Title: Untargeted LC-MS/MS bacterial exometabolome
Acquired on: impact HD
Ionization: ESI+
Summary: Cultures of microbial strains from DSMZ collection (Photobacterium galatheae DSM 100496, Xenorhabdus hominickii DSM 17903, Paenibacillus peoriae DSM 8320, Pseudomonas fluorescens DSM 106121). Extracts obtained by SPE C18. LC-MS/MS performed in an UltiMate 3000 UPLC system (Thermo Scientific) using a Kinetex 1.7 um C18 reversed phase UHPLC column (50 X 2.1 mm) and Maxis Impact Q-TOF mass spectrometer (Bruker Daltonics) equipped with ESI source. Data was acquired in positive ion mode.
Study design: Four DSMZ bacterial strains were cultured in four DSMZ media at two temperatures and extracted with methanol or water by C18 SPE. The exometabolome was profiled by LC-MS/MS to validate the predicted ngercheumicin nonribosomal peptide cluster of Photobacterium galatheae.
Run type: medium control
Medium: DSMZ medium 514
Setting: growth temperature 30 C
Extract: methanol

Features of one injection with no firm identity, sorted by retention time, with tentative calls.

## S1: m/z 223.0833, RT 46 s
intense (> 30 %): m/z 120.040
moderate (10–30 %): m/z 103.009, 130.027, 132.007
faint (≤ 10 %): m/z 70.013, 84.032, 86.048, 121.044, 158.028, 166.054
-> Tentative formulas, best first: C9H11N4O3+ 0.57. If right, neutral C9H10N4O3, [M+H]+.

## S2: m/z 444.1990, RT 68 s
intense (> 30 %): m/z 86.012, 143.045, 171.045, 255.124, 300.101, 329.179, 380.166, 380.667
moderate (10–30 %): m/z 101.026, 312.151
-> Tentative formulas, best first: C19H30N3O9+ 0.13.

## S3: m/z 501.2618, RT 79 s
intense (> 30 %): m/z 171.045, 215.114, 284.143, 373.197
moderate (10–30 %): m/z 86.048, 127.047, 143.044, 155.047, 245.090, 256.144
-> Low-mass fragments fit 143.044 C5H7N2O3+.

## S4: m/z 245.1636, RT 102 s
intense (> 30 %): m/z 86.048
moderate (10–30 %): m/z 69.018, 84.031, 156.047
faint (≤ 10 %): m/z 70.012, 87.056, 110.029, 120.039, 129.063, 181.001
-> Low-mass fragments fit 87.056 C3H7N2O+. Tentative formulas, best first: C15H21N2O+ 0.15.

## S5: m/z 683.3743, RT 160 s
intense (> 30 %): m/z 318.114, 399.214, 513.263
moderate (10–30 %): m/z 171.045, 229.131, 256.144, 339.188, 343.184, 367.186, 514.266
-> No confident match or formula.

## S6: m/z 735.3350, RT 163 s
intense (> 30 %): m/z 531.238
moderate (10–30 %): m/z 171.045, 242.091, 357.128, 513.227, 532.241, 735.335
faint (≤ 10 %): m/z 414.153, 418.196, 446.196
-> Tentative formulas, best first: C36H51N2O14+ 0.53; C40H51N2O9S+ 0.11. If right, neutral C36H50N2O14, [M+H]+.

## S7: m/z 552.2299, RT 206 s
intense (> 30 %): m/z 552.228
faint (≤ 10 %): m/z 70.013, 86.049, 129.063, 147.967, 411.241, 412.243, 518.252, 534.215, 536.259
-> Neutral losses: H2O to 534.215. Tentative formulas, best first: C20H40N3NaO11P+ 0.22.

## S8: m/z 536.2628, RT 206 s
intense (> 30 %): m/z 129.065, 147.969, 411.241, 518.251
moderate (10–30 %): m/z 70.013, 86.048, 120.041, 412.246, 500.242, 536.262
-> Neutral losses: H2O to 518.251, 2 H2O to 500.242.

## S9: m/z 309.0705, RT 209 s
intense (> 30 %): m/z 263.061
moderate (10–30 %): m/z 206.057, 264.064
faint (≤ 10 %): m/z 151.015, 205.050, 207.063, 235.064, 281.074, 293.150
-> Tentative formulas, best first: C14H11F2N2O4+ 0.70. If right, neutral C14H10F2N2O4, [M+H]+. Assuming C14H11F2N2O4+: assigned ions: 281.074 C13H11F2N2O3+, 263.061 C13H9F2N2O2+, 205.050 C11H9O4+.

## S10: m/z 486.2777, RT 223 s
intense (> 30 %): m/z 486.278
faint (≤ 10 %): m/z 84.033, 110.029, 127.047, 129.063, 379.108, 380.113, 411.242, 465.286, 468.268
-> Neutral losses: H2O to 468.268, C2H5NO2 to 411.242.

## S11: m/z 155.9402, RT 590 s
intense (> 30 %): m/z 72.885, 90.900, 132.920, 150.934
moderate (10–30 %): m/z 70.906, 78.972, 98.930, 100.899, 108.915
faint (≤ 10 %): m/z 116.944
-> Reads as inorganic or metal-containing ion.
